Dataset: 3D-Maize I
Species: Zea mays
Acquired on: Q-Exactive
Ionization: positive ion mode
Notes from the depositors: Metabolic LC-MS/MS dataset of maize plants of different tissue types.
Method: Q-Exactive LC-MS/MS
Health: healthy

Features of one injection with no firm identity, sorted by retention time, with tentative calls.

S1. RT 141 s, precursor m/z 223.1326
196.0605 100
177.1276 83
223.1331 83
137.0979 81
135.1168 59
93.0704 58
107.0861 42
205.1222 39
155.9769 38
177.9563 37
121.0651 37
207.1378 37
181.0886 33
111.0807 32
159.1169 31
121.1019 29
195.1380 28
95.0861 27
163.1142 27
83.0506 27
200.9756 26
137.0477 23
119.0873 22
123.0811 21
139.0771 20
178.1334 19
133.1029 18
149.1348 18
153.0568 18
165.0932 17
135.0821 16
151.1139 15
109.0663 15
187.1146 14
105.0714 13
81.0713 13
Ion C13H19O3+, likely [M+H]+ of C13H18O3; structure open.

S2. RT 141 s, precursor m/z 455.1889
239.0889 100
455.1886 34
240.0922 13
Likely metal adduct ion. Estimated probability 0.53.

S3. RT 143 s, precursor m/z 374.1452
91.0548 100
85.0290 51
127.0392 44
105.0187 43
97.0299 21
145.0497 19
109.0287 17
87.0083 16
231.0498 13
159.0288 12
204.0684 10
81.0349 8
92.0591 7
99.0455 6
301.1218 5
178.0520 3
Tentatively O=C(O)CC(=O)OCC1OC(OCc2ccccc2)C(O)C(O)C1O or a related isomer (C16H20O9, [M+NH4]+). Estimated probability 0.55.
Fragment ions: 159.0288 C6H7O5+; 145.0497 C6H9O4+; 127.0392 C6H7O3+; 109.0287 C6H5O2+; 105.0187 C3H5O4+; 91.0548 C7H7+; 87.0083 C3H3O3+; 85.0290 C4H5O2+
Possible structures for C16H20O9 [M+NH4]+ (probability): O=C(O)CC(=O)OCC1OC(OCc2ccccc2)C(O)C(O)C1O (55%); none of these (45%)

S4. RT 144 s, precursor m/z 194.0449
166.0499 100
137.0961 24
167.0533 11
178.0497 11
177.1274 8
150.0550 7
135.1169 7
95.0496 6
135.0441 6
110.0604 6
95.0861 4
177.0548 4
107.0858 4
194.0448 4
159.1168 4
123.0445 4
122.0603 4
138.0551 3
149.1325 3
Composition C9H8NO4+; not identified further. Estimated probability 1.00.
Fragment ions: 194.0448 C9H8NO4+ (precursor); 166.0499 C8H8NO3+ (CO lost); 150.0550 C8H8NO2+ (CO2 lost); 135.0441 C8H7O2+ (CHNO2 lost); 123.0445 C7H7O2+ (C2HNO2 lost); 110.0604 C6H8NO+ (C3O3 lost); 95.0496 C6H7O+ (C3HNO3 lost)
Possible structures (probability): DIMBOA, COc1ccc2c(c1)OC(O)C(=O)N2O as [M+H-H2O]+ (30%); 6-methoxy-2-oxo-1,3-benzoxazole-3-carbaldehyde, COc1ccc2c(c1)oc(=O)n2C=O as [M+H]+ (5%); none of these (65%)

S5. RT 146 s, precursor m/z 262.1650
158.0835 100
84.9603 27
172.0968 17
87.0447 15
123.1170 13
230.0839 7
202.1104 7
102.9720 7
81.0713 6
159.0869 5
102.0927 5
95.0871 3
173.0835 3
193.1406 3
Best ion formula, uncertain: C12H24NO5+. Much of the strong signal is not assigned to this ion.

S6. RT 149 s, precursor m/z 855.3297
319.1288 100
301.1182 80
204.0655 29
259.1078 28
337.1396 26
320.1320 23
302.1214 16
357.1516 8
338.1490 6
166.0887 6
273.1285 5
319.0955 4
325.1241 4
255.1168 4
Best ion formula, uncertain: C41H51N4O16+. Estimated probability 0.77.
Fragment ions: 357.1516 C12H25N2O10+; 337.1396 C16H21N2O6+; 319.1288 C16H19N2O5+; 273.1285 C20H17O+; 259.1078 C14H15N2O3+; 204.0655 C11H10NO3+

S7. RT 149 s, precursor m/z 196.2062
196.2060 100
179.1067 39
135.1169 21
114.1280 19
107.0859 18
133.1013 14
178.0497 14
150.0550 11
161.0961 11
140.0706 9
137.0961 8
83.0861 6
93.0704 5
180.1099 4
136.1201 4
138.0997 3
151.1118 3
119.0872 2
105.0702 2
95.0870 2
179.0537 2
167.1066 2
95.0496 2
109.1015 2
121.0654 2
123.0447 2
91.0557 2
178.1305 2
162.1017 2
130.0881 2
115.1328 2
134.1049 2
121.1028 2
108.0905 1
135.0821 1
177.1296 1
Best ion formula, uncertain: C13H26N+.

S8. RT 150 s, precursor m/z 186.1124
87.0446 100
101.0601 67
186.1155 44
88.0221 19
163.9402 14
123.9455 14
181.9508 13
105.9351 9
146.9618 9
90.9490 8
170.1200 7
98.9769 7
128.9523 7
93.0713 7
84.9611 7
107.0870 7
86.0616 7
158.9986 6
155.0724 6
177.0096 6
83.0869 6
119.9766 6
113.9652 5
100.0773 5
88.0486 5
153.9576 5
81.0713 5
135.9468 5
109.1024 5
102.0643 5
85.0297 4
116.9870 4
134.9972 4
Best ion formula, uncertain: C9H16NO3+. Estimated probability 0.78.
Fragment ions: 109.1024 C8H13+ (CH3NO3 lost); 101.0601 C5H9O2+ (C4H7NO lost); 87.0446 C4H7O2+ (C5H9NO lost); 85.0297 C4H5O2+; 83.0869 C6H11+

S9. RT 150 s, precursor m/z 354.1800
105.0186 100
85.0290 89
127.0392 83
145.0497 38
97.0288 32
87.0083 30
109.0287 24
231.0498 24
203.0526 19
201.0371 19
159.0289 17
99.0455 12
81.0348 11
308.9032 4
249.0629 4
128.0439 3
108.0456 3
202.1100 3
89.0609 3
Small ions: 109.0287 C6H5O2+, 105.0186 C3H5O4+, 97.0288 C5H5O2+, 87.0083 C3H3O3+, 85.0290 C4H5O2+.

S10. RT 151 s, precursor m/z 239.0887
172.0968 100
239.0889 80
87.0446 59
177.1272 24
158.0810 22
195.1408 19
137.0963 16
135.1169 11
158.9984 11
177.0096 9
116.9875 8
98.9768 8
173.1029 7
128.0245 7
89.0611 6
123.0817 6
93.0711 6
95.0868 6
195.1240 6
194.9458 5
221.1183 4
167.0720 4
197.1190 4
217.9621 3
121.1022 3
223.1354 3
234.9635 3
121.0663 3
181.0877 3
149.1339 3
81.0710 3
Small ions: 87.0446 C4H7O2+.

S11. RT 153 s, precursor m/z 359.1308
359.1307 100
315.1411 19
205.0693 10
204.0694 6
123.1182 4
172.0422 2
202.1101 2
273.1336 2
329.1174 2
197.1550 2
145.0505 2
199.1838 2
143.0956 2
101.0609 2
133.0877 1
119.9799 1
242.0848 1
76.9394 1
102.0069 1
Composition C14H24NaO9+; not identified further. A better scan would help confirm this.

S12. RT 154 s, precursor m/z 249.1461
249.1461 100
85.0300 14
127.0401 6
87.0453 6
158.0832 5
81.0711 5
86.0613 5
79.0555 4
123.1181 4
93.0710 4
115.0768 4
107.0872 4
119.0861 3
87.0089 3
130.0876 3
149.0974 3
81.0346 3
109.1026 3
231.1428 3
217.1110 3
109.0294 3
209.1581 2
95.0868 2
Composition C13H22NaO3+; not identified further. This ion alone may not settle the call.

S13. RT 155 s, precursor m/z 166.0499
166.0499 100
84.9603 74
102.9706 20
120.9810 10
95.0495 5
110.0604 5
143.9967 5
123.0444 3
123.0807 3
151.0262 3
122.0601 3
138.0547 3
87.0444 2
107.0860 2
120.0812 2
Probably not a sample metabolite as such: calcium adduct ion, CaC2H12N3O3+. Estimated probability 0.59.

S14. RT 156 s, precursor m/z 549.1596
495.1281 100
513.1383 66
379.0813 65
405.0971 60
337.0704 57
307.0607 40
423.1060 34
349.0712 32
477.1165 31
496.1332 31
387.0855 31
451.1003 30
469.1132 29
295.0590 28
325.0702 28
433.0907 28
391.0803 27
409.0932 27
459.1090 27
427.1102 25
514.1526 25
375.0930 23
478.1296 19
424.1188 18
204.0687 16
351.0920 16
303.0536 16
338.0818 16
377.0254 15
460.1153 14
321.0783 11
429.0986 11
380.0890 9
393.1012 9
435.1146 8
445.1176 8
Composition C26H29O13+; not identified further. A better scan would help confirm this.

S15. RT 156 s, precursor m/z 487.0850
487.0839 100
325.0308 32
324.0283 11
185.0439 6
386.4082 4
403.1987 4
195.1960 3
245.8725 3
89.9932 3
Composition C21H20NaO12+; not identified further. A better scan would help confirm this.

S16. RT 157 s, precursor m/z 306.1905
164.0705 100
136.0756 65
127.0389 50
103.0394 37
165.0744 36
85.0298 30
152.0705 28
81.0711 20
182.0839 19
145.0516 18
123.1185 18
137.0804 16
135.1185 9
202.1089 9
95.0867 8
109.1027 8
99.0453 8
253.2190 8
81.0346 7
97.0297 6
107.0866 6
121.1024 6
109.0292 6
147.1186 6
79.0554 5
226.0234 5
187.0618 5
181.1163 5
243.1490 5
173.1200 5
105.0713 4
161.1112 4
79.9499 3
Best ion formula, uncertain: C14H28NO6+. A better scan would help confirm this. Estimated probability 0.69.
Fragment ions: 202.1089 C9H16NO4+; 164.0705 C9H10NO2+; 152.0705 C8H10NO2+; 136.0756 C8H10NO+; 127.0389 C6H7O3+; 121.1024 C9H13+; 109.0292 C6H5O2+; 107.0866 C8H11+; 103.0394 C4H7O3+; 99.0453 C5H7O2+; 97.0297 C5H5O2+; 95.0867 C7H11+; 81.0711 C6H9+; 81.0346 C5H5O+; 79.0554 C6H7+
